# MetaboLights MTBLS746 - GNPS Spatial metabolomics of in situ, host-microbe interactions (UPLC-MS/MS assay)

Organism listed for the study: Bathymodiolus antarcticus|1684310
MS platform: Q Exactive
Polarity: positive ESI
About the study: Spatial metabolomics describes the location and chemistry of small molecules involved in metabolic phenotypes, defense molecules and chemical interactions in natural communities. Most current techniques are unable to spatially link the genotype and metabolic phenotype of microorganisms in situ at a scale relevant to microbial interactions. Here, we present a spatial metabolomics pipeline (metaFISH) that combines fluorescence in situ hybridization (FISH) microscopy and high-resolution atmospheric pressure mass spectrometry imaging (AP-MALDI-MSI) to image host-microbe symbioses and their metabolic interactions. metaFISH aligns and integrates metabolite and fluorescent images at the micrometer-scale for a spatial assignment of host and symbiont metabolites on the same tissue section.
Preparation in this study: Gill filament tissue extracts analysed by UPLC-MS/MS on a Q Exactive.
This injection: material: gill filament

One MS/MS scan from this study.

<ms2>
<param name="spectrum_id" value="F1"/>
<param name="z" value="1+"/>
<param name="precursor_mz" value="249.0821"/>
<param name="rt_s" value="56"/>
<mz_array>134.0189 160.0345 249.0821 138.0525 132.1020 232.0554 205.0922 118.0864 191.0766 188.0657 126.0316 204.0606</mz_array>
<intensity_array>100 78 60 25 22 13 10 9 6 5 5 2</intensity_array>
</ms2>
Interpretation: Mass differences fit NH3 to 232.0554. Ranked ion formulas (unconfirmed): C9H18N2O2PS+ 0.10. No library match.
